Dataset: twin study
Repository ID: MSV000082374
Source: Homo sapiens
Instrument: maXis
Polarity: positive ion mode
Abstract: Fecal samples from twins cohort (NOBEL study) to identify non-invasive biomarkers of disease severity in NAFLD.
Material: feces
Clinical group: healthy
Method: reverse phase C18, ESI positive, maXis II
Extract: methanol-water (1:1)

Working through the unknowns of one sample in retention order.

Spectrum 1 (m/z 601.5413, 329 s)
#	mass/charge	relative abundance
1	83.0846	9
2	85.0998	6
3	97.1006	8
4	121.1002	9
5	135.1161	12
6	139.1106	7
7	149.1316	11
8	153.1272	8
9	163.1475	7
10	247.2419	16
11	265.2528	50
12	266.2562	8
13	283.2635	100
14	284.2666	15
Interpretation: Tentative composition C36H73O6+. This scan alone may not settle the call. (p = 0.89).
Annotated peaks: 83.0846 C6H11+ | 85.0998 C6H13+ | 97.1006 C7H13+ | 121.1002 C9H13+ | 135.1161 C10H15+ | 139.1106 C9H15O+ | 149.1316 C11H17+ | 153.1272 C10H17O+ | 163.1475 C12H19+ | 247.2419 C18H31+ | 265.2528 C18H33O+ | 283.2635 C18H35O2+

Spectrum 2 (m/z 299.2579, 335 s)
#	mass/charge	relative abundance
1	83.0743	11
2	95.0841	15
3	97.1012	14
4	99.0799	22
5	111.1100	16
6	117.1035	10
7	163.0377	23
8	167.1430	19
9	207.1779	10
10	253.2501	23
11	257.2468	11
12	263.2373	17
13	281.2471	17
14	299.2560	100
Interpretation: Composition C18H35O3+; not identified further.

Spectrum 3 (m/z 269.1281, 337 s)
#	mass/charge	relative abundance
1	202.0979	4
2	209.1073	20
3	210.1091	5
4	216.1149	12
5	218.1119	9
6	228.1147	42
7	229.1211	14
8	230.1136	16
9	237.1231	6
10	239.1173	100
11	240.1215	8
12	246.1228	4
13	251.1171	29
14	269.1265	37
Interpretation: Likely formula C16H16N2O2 ([M+H]+, ion C16H17N2O2+). This scan alone may not settle the call. (p = 0.82).
Annotated peaks: 209.1073 C14H13N2+ (loss of C2H4O2) | 229.1211 C15H17O2+ (loss of CN2) | 239.1173 C15H15N2O+ (loss of CH2O) | 251.1171 C16H15N2O+ (loss of H2O) | 269.1265 C16H17N2O2+ precursor

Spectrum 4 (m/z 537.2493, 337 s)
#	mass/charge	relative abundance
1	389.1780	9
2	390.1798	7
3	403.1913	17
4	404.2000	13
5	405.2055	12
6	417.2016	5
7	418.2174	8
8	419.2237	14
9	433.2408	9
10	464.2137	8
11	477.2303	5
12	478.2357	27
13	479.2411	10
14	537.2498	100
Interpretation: Tentative composition C32H33N4O4+. This scan alone may not settle the call. (p = 0.72).
Possible structures for C32H32N4O4 [M+H]+ (probability): CCC1=C(C)C2=CC3=NC(=CC4=NC(=CC5=NC(=CC1=N2)C(C)=C5)C(C)=C4CCC(=O)O)C(CCC(=O)O)=C3C (0.11) | CCC1=C(C)C2=CC3=NC(=CC4=NC(=CC5=NC(=CC1=N2)C(C)=C5CC)C(C)=C4C(=O)O)C(CCC(=O)O)=C3C (0.03) | CCC1=C(C)C2=CC3=NC(=CC4=NC(=CC5=NC(=CC1=N2)C(C)=C5C(=O)O)C(C)=C4CC)C(CCC(=O)O)=C3C (0.03) | none of these (0.83)
Annotated peaks: 404.2000 C29H26NO+ (loss of C3H7N3O3) | 405.2055 C27H25N4+ (loss of C5H8O4) | 418.2174 C30H28NO+ (loss of C2H5N3O3) | 419.2237 C28H27N4+ (loss of C4H6O4) | 537.2498 C32H33N4O4+ precursor

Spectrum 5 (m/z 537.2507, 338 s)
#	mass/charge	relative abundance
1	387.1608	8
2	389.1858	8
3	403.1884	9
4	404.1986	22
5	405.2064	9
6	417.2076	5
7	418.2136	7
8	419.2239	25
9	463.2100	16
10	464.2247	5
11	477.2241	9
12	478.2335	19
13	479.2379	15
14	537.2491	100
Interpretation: Tentative composition C32H33N4O4+. This scan alone may not settle the call. (p = 0.72).
Possible structures for C32H32N4O4 [M+H]+ (probability): CCC1=C(C)C2=CC3=NC(=CC4=NC(=CC5=NC(=CC1=N2)C(C)=C5)C(C)=C4CCC(=O)O)C(CCC(=O)O)=C3C (0.11) | CCC1=C(C)C2=CC3=NC(=CC4=NC(=CC5=NC(=CC1=N2)C(C)=C5CC)C(C)=C4C(=O)O)C(CCC(=O)O)=C3C (0.03) | CCC1=C(C)C2=CC3=NC(=CC4=NC(=CC5=NC(=CC1=N2)C(C)=C5C(=O)O)C(C)=C4CC)C(CCC(=O)O)=C3C (0.03) | none of these (0.83)
Annotated peaks: 387.1608 C26H19N4+ (loss of C6H14O4) | 404.1986 C29H26NO+ (loss of C3H7N3O3) | 405.2064 C27H25N4+ (loss of C5H8O4) | 417.2076 C28H25N4+ (loss of C4H8O4) | 419.2239 C28H27N4+ (loss of C4H6O4) | 463.2100 C29H27N4O2+ (loss of C3H6O2) | 477.2241 C30H29N4O2+ (loss of C2H4O2) | 479.2379 C30H31N4O2+ (loss of C2H2O2) | 537.2491 C32H33N4O4+ precursor

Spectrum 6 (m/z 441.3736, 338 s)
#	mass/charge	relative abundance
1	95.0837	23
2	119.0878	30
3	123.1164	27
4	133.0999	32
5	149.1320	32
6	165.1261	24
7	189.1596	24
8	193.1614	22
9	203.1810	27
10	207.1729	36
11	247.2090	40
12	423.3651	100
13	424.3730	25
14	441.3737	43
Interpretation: Composition C30H49O2+; not identified further.

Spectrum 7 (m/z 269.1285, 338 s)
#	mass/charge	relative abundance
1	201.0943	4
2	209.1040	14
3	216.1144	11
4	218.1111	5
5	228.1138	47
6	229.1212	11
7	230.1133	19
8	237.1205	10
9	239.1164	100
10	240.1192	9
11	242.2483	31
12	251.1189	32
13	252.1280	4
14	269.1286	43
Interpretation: Likely formula C16H16N2O2 ([M+H]+, ion C16H17N2O2+). This scan alone may not settle the call. (p = 0.83).
Annotated peaks: 229.1212 C15H17O2+ (loss of CN2) | 239.1164 C15H15N2O+ (loss of CH2O) | 269.1286 C16H17N2O2+ precursor

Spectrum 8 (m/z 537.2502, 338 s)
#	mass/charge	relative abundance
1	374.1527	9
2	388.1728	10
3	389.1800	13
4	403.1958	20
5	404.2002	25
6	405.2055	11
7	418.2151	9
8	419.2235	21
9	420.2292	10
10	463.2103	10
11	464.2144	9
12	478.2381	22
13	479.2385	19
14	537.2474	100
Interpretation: Likely formula C32H32N4O4 ([M+H]+, ion C32H33N4O4+). (p = 0.70).
Possible structures for C32H32N4O4 [M+H]+ (probability): CCC1=C(C)C2=CC3=NC(=CC4=NC(=CC5=NC(=CC1=N2)C(C)=C5)C(C)=C4CCC(=O)O)C(CCC(=O)O)=C3C (0.17) | CCC1=C(C)C2=CC3=NC(=CC4=NC(=CC5=NC(=CC1=N2)C(C)=C5CC)C(C)=C4C(=O)O)C(CCC(=O)O)=C3C (0.05) | CCC1=C(C)C2=CC3=NC(=CC4=NC(=CC5=NC(=CC1=N2)C(C)=C5C(=O)O)C(C)=C4CC)C(CCC(=O)O)=C3C (0.04) | none of these (0.74)
Annotated peaks: 374.1527 C27H20NO+ (loss of C5H13N3O3) | 403.1958 C25H27N2O3+ (loss of C7H6N2O) | 404.2002 C29H26NO+ (loss of C3H7N3O3) | 418.2151 C30H28NO+ (loss of C2H5N3O3) | 419.2235 C28H27N4+ (loss of C4H6O4) | 463.2103 C29H27N4O2+ (loss of C3H6O2) | 479.2385 C30H31N4O2+ (loss of C2H2O2) | 537.2474 C32H33N4O4+ precursor

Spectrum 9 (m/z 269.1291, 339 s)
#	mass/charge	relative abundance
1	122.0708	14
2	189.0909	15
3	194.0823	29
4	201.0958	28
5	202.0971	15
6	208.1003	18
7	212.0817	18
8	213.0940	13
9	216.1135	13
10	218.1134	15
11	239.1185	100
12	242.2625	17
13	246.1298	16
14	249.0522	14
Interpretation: Likely formula C16H16N2O2 ([M+H]+, ion C16H17N2O2+). This scan alone may not settle the call. (p = 0.83).
Annotated peaks: 189.0909 C12H13O2+ (loss of C4H4N2) | 239.1185 C15H15N2O+ (loss of CH2O)

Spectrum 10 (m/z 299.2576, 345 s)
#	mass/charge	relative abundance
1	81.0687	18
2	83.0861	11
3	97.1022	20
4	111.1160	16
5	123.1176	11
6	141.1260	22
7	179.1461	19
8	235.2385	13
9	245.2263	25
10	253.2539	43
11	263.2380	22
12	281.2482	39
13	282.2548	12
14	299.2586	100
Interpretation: Composition C18H35O3+; not identified further.

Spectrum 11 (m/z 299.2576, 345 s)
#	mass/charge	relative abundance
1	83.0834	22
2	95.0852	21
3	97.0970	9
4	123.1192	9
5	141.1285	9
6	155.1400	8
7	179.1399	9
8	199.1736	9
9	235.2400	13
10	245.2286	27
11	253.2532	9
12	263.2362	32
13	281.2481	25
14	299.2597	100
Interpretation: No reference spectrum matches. Formula: undetermined. Mass differences fit 2 H2O to 263.2362, CH2O2 + H2O to 235.2400. By mass alone: 95.0852 C7H11+.

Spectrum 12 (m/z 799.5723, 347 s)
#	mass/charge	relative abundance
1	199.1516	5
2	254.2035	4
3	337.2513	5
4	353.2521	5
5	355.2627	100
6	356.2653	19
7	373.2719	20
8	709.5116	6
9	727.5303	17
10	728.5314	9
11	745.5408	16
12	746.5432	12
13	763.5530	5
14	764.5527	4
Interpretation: [M+H]+ of C48H78O9; a weak lead is CC(CCC(=O)OC1CCC2(C)C(C1)CC(O)C1C2CC(O)C2(C)C(C(C)CCC(=O)O)CCC12)C1CCC2C3C(O)CC4CC(O)CCC4(C)C3CC(O)C12C or something close to it. (p = 0.52).
Possible structures for C48H78O9 [M+H]+ (probability): CC(CCC(=O)OC1CCC2(C)C(C1)CC(O)C1C2CC(O)C2(C)C(C(C)CCC(=O)O)CCC12)C1CCC2C3C(O)CC4CC(O)CCC4(C)C3CC(O)C12C (0.29) | CC(CCC(=O)OC(=O)CCC(C)C1CCC2C3C(O)CC4CC(O)CCC4(C)C3CC(O)C12C)C1CCC2C3C(O)CC4CC(O)CCC4(C)C3CC(O)C12C (0.07) | none of these (0.64)
Annotated peaks: 337.2513 C24H33O+ | 353.2521 C17H37O7+ | 355.2627 C24H35O2+ | 373.2719 C24H37O3+ | 709.5116 C48H69O4+ (loss of H10O5) | 727.5303 C48H71O5+ (loss of H8O4) | 745.5408 C48H73O6+ (loss of 3 H2O) | 763.5530 C48H75O7+ (loss of 2 H2O)

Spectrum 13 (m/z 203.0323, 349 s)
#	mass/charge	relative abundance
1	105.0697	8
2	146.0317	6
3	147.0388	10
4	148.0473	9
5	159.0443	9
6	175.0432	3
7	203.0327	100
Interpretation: Tentative composition C11H7O4+.

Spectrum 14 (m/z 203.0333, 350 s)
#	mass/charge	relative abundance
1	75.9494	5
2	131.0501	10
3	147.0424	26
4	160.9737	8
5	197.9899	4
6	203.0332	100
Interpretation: Likely formula C11H6O4 ([M+H]+, ion C11H7O4+).

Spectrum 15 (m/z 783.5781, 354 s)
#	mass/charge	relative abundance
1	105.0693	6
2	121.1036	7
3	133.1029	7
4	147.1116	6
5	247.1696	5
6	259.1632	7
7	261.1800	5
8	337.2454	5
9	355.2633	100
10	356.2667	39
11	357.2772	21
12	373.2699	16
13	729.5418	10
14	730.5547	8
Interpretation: [M+H]+ of C48H78O8; a weak lead is CC(CCC(=O)O)C1CCC2C3C(O)CC4CC(OC(=O)CCC(C)C5CCC6C7C(O)CC8CC(O)CCC8(C)C7CC(O)C56C)CCC4(C)C3CCC12C or something close to it. (p = 0.50).
Possible structures for C48H78O8 [M+H]+ (probability): CC(CCC(=O)O)C1CCC2C3C(O)CC4CC(OC(=O)CCC(C)C5CCC6C7C(O)CC8CC(O)CCC8(C)C7CC(O)C56C)CCC4(C)C3CCC12C (0.23) | CC(CCC(=O)OC1CCC2(C)C(C1)CC(O)C1C2CC(O)C2(C)C(C(C)CCC(=O)O)CCC12)C1CCC2C3CCC4CC(O)CCC4(C)C3CC(O)C12C (0.12) | CC(CCC(=O)OC1CCC2(C)C(C1)CC(O)C1C2CC(O)C2(C)C(C(C)CCC(=O)O)CCC12)C1CCC2C3C(O)CC4CC(O)CCC4(C)C3CCC12C (0.07) | none of these (0.58)
Annotated peaks: 105.0693 C8H9+ | 247.1696 C16H23O2+ | 355.2633 C24H35O2+ | 357.2772 C24H37O2+ | 373.2699 C24H37O3+ | 729.5418 C48H73O5+ (loss of 3 H2O)

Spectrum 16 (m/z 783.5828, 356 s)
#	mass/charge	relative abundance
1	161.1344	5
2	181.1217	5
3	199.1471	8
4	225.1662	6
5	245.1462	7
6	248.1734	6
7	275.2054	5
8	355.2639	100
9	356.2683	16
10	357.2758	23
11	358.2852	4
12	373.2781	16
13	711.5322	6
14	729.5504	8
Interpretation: Tentative composition C48H79O8+. (p = 0.63).
Possible structures for C48H78O8 [M+H]+ (probability): CC(CCC(=O)O)C1CCC2C3C(O)CC4CC(OC(=O)CCC(C)C5CCC6C7C(O)CC8CC(O)CCC8(C)C7CC(O)C56C)CCC4(C)C3CCC12C (0.25) | CC(CCC(=O)OC(=O)CCC(C)C1CCC2C3C(O)CC4CC(O)CCC4(C)C3CC(O)C12C)C1CCC2C3C(O)CC4CC(O)CCC4(C)C3CCC12C (0.16) | CC(CCC(=O)OC1CCC2(C)C(C1)CC(O)C1C2CC(O)C2(C)C(C(C)CCC(=O)O)CCC12)C1CCC2C3C(O)CC4CC(O)CCC4(C)C3CCC12C (0.12) | CC(CCC(=O)OC1CCC2(C)C(C1)CC(O)C1C2CC(O)C2(C)C(C(C)CCC(=O)O)CCC12)C1CCC2C3CCC4CC(O)CCC4(C)C3CC(O)C12C (0.05) | none of these (0.42)
Annotated peaks: 181.1217 C11H17O2+ | 199.1471 C15H19+ | 355.2639 C24H35O2+ | 357.2758 C24H37O2+ | 711.5322 C48H71O4+ (loss of H8O4)

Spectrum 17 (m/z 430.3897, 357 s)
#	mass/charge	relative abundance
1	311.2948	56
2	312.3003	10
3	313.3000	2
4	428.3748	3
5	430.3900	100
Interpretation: [M]+ of C25H52NO4; a weak lead is bis(2-hydroxyethyl)-methyl-(2-octadecanoyloxyethyl)azanium, CCCCCCCCCCCCCCCCCC(=O)OCC[N+](C)(CCO)CCO or something close to it. (p = 0.62).
Possible structures (probability): bis(2-hydroxyethyl)-methyl-(2-octadecanoyloxyethyl)azanium, CCCCCCCCCCCCCCCCCC(=O)OCC[N+](C)(CCO)CCO as [M]+ (0.62) | 2-(2-prop-2-enoxyethoxy)ethyl octadecanoate, C=CCOCCOCCOC(=O)CCCCCCCCCCCCCCCCC as [M+NH4]+ (0.04) | 2-[2-[2-(methylamino)ethoxy]ethoxy]ethyl octadecanoate, CCCCCCCCCCCCCCCCCC(=O)OCCOCCOCCNC as [M+H]+ (0.03) | none of these (0.31)
Annotated peaks: 311.2948 C20H39O2+ (loss of C5H13NO2) | 430.3900 C25H52NO4+ precursor

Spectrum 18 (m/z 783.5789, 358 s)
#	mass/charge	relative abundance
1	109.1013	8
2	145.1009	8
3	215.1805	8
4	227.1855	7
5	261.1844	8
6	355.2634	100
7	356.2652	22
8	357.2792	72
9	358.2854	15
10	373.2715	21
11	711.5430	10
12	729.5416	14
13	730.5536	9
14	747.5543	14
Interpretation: [M+H]+ of C48H78O8; a weak lead is CC(CCC(=O)O)C1CCC2C3C(O)CC4CC(OC(=O)CCC(C)C5CCC6C7C(O)CC8CC(O)CCC8(C)C7CC(O)C56C)CCC4(C)C3CCC12C or something close to it. (p = 0.51).
Possible structures for C48H78O8 [M+H]+ (probability): CC(CCC(=O)O)C1CCC2C3C(O)CC4CC(OC(=O)CCC(C)C5CCC6C7C(O)CC8CC(O)CCC8(C)C7CC(O)C56C)CCC4(C)C3CCC12C (0.23) | CC(CCC(=O)OC1CCC2(C)C(C1)CC(O)C1C2CC(O)C2(C)C(C(C)CCC(=O)O)CCC12)C1CCC2C3CCC4CC(O)CCC4(C)C3CC(O)C12C (0.12) | CC(CCC(=O)OC1CCC2(C)C(C1)CC(O)C1C2CC(O)C2(C)C(C(C)CCC(=O)O)CCC12)C1CCC2C3C(O)CC4CC(O)CCC4(C)C3CCC12C (0.07) | none of these (0.58)
Annotated peaks: 109.1013 C8H13+ | 145.1009 C11H13+ | 261.1844 C17H25O2+ | 355.2634 C24H35O2+ | 357.2792 C24H37O2+ | 373.2715 C24H37O3+ | 729.5416 C48H73O5+ (loss of 3 H2O) | 747.5543 C48H75O6+ (loss of 2 H2O)

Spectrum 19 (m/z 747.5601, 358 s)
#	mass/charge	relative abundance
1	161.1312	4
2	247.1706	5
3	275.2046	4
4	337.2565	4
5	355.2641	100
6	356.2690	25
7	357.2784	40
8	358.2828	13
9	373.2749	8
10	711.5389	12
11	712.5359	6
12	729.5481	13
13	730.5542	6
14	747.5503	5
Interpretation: Tentative composition C48H75O6+. This ion alone may not settle the call. (p = 0.51).
Annotated peaks: 161.1312 C12H17+ | 355.2641 C24H35O2+ | 357.2784 C24H37O2+ | 747.5503 C48H75O6+ precursor

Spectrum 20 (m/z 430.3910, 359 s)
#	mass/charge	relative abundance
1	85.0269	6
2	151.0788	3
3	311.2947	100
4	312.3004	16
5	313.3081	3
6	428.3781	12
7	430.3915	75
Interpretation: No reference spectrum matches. Tentative formulas, best first: C25H52NO4+ (score 0.34, explains 48%).

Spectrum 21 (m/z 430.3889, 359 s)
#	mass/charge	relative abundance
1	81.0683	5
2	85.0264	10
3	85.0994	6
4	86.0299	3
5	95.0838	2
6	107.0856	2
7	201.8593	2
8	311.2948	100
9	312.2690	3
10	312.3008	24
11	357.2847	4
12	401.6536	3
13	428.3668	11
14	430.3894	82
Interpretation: Tentative composition C25H52NO4+. (p = 0.69).
Possible structures for C25H52NO4 [M]+ (probability): bis(2-hydroxyethyl)-methyl-(2-octadecanoyloxyethyl)azanium, CCCCCCCCCCCCCCCCCC(=O)OCC[N+](C)(CCO)CCO (0.21) | none of these (0.79)
Annotated peaks: 81.0683 C6H9+ | 85.0994 C6H13+ | 311.2948 C20H39O2+ (loss of C5H13NO2) | 430.3894 C25H52NO4+ precursor

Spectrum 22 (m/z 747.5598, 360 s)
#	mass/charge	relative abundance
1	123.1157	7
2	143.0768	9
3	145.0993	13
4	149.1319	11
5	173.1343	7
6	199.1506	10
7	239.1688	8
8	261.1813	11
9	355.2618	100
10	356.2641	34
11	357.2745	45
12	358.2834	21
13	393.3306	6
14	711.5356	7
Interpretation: Tentative composition C48H75O6+. This ion alone may not settle the call. (p = 0.55).
Annotated peaks: 123.1157 C9H15+ | 145.0993 C11H13+ | 149.1319 C11H17+ | 261.1813 C17H25O2+ | 355.2618 C24H35O2+ | 357.2745 C24H37O2+ | 711.5356 C48H71O4+ (loss of 2 H2O)

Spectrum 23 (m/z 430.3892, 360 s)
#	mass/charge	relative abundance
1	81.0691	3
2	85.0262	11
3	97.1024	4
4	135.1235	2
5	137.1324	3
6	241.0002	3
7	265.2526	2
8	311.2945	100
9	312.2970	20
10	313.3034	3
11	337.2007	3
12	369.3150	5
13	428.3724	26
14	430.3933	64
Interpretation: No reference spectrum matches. Tentative formulas, best first: C25H52NO4+ (score 0.53, explains 47%).

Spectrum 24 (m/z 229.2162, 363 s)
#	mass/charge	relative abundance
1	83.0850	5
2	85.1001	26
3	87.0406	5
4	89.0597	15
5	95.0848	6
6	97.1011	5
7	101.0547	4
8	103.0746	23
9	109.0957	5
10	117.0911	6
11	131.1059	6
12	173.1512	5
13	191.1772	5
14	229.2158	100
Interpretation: Likely formula C14H28O2 ([M+H]+, ion C14H29O2+). Class: Fatty Acyls. (p = 0.95).
Annotated peaks: 83.0850 C6H11+ (loss of C8H18O2) | 85.1001 C6H13+ (loss of C8H16O2) | 95.0848 C7H11+ (loss of C7H18O2) | 97.1011 C7H13+ (loss of C7H16O2) | 103.0746 C5H11O2+ (loss of C9H18) | 117.0911 C6H13O2+ (loss of C8H16) | 131.1059 C7H15O2+ (loss of C7H14) | 173.1512 C10H21O2+ (loss of C4H8) | 229.2158 C14H29O2+ precursor

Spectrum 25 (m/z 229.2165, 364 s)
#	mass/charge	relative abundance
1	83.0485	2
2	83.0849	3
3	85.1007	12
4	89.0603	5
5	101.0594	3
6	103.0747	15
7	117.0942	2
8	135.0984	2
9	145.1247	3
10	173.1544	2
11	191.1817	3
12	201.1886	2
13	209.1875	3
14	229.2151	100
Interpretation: Likely formula C14H28O2 ([M+H]+, ion C14H29O2+). Class: Fatty Acyls. (p = 0.94).
Annotated peaks: 83.0485 C5H7O+ (loss of C9H22O) | 83.0849 C6H11+ (loss of C8H18O2) | 85.1007 C6H13+ (loss of C8H16O2) | 101.0594 C5H9O2+ (loss of C9H20) | 103.0747 C5H11O2+ (loss of C9H18) | 229.2151 C14H29O2+ precursor

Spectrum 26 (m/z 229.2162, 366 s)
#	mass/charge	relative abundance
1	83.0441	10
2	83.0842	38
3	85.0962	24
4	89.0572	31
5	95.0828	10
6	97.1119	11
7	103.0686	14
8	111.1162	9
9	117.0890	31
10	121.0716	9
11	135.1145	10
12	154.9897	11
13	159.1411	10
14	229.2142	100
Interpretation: Likely formula C14H28O2 ([M+H]+, ion C14H29O2+).

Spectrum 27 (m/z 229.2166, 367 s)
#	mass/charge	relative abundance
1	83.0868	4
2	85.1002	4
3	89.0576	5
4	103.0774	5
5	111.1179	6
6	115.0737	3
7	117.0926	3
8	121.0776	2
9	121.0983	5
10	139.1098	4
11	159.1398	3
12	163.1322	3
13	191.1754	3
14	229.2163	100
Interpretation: Composition C14H29O2+; not identified further.

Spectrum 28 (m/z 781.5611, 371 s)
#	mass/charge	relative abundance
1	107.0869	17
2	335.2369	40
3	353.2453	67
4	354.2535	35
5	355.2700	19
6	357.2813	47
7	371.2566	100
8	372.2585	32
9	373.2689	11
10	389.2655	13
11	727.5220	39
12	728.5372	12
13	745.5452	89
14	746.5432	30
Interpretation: Likely formula C48H76O8 ([M+H]+, ion C48H77O8+). Class: Steroids and steroid derivatives. (p = 0.72).
Possible structures for C48H76O8 [M+H]+ (probability): CC(CCC(=O)O)C1CCC2C3C(O)CC4CC(OC(=O)CCC(C)C5CCC6C7C(=O)CC8CC(O)CCC8(C)C7CC(O)C56C)CCC4(C)C3CCC12C (in silico) (0.14) | none of these (0.86)
Annotated peaks: 335.2369 C24H31O+ | 353.2453 C24H33O2+ | 371.2566 C24H35O3+ | 373.2689 C24H37O3+ | 389.2655 C24H37O4+ | 727.5220 C48H71O5+ (loss of 3 H2O)

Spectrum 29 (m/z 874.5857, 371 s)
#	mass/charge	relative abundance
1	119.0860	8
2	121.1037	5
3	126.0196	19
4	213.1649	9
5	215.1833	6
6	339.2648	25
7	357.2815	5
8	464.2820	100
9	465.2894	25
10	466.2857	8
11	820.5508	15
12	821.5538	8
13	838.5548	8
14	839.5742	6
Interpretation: [M+H]+ of C50H83NO9S; a weak lead is CC(CCC(=O)OC1CCC2(C)C(C1)CC(O)C1C2CCC2(C)C(C(C)CCC(=O)NCCS(=O)(=O)O)CCC12)C1CCC2C3C(O)CC4CC(O)CCC4(C)C3CCC12C or something close to it. Class: Steroids and steroid derivatives. (p = 0.51).
Possible structures for C50H83NO9S [M+H]+ (probability): CC(CCC(=O)OC1CCC2(C)C(CCC3C2CC(O)C2(C)C(C(C)CCC(=O)NCCS(=O)(=O)O)CCC32)C1)C1CCC2C3C(O)CC4CC(O)CCC4(C)C3CCC12C (0.21) | CC(CCC(=O)OC1CCC2(C)C(C1)CC(O)C1C2CCC2(C)C(C(C)CCC(=O)NCCS(=O)(=O)O)CCC12)C1CCC2C3C(O)CC4CC(O)CCC4(C)C3CCC12C (0.15) | CC(CCC(=O)OC1CCC2(C)C(CCC3C2CC(O)C2(C)C(C(C)CCC(=O)NCCS(=O)(=O)O)CCC32)C1)C1CCC2C3CCC4CC(O)CCC4(C)C3CC(O)C12C (in silico) (0.04) | CC(CCC(=O)OC1CC2CC(O)CCC2(C)C2CCC3(C)C(C(C)CCC(=O)NCCS(=O)(=O)O)CCC3C12)C1CCC2C3C(O)CC4CC(O)CCC4(C)C3CCC12C (0.03) | none of these (0.57)
Annotated peaks: 119.0860 C9H11+ | 213.1649 C13H25S+ | 215.1833 C13H27S+ | 339.2648 C24H35O+ | 357.2815 C21H41O2S+ | 820.5508 C50H78NO6S+ (loss of 3 H2O) | 821.5538 C47H81O9S+ (loss of C3H3N) | 838.5548 C50H80NO7S+ (loss of 2 H2O)
